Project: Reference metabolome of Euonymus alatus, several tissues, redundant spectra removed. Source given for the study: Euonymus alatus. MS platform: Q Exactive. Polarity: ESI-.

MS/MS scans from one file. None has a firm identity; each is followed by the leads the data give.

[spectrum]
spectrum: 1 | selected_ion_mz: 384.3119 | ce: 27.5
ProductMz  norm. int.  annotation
59.0138  999  C2H3O2-
61.9884  50
ID: Likely formula C22H43NO4 ([M-H]-, ion C22H42NO4-).
Candidates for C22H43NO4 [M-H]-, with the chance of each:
1,2-diacetylsphingosine, CCCCCCCCCCCCCCCC(O)C(COC(C)=O)NC(C)=O, p=14%
[(2R,3S)-2-acetamido-1-hydroxyoctadecan-3-yl] acetate, CCCCCCCCCCCCCCCC(OC(C)=O)C(CO)NC(C)=O, p=7%
other, p=79%

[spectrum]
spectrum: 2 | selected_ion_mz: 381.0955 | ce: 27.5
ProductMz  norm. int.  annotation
59.0138  999  C2H3O2-
61.9882  226
71.0138  518  C3H3O2-
72.9928  155  C2HO3-
73.0294  196  C3H5O2-
85.0294  142  C4H5O2-
89.0247  404  C3H5O3-
99.0086  180  C4H3O3-
101.0244  410  C4H5O3-
119.0348  169  C4H7O4-
161.0454  146  C6H9O5-
175.0881  122
203.0827  189
235.1186  279  C10H19O6-
ID: Tentative composition C15H22ClO9-.

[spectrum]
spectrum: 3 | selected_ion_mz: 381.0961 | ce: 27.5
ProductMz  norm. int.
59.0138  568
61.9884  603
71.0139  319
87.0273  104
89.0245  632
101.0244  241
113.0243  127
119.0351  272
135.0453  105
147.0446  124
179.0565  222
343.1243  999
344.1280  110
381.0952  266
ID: Low-mass fragments fit 113.0243 C5H5O3-, 101.0244 C4H5O3-, 89.0245 C3H5O3-, 71.0139 C3H3O2-, 59.0138 C2H3O2-. Commonly read as 89.0245 (lactate), though other structures fit.

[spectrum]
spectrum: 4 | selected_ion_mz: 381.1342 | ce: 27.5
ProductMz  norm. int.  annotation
59.0138  999  C2H3O2-
61.9883  80
321.1133  46  C20H17O4-
ID: Likely formula C22H22O6 ([M-H]-, ion C22H21O6-).

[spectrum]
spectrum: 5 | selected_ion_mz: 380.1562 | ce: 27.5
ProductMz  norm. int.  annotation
59.0138  187  C2H3O2-
71.0138  386  C3H3O2-
71.0502  74  C4H7O-
85.0296  33  C4H5O2-
88.0404  46  C3H6NO2-
89.0245  94  C3H5O3-
99.0454  29  C5H7O2-
101.0244  89  C4H5O3-
113.0244  48  C5H5O3-
119.0349  27  C4H7O4-
146.0823  661  C6H12NO3-
308.1351  61  C12H22NO8-
362.1451  31
380.1560  999  C15H26NO10- precursor
ID: Likely CC(C)(COC1OC(CO)C(O)C(O)C1O)C(O)C(=O)NCCC(=O)O or a close isomer (C15H27NO10, [M-H]-). Class: Fatty Acyls.
Candidates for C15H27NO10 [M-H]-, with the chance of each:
CC(C)(COC1OC(CO)C(O)C(O)C1O)C(O)C(=O)NCCC(=O)O, p=71%
other, p=29%

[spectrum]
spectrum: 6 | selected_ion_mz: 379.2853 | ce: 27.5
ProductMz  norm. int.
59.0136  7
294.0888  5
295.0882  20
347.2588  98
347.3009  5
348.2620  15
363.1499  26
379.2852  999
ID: Likely formula C23H40O4 ([M-H]-, ion C23H39O4-).

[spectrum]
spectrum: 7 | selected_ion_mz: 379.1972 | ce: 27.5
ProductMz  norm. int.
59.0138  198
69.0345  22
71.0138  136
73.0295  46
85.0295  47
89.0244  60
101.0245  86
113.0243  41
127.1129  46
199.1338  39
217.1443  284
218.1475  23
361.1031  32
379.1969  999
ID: Mass differences fit C6H10O5 to 217.1443, C6H12O6 to 199.1338. Low-mass fragments fit 127.1129 C8H15O-, 113.0243 C5H5O3-, 101.0245 C4H5O3-, 89.0244 C3H5O3-, 85.0295 C4H5O2-, 73.0295 C3H5O2-, 71.0138 C3H3O2-, 69.0345 C4H5O-, 59.0138 C2H3O2-. Commonly read as 89.0244 (lactate), though other structures fit.

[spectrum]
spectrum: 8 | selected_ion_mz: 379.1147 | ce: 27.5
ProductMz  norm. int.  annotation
59.0138  732  C2H3O2-
71.0138  254  C3H3O2-
80.0506  396  C5H6N-
122.0613  363  C7H8NO-
132.0455  392  C8H6NO-
148.0404  577  C8H6NO2-
150.0561  493  C8H8NO2-
192.0302  514  C9H6NO4-
194.0459  999  C9H8NO4-
255.1138  361  C15H15N2O2-
273.1248  220  C15H17N2O3-
343.0932  256
361.1044  315  C17H17N2O7-
379.1142  944  C17H19N2O8- precursor
ID: Tentative composition C17H19N2O8-.
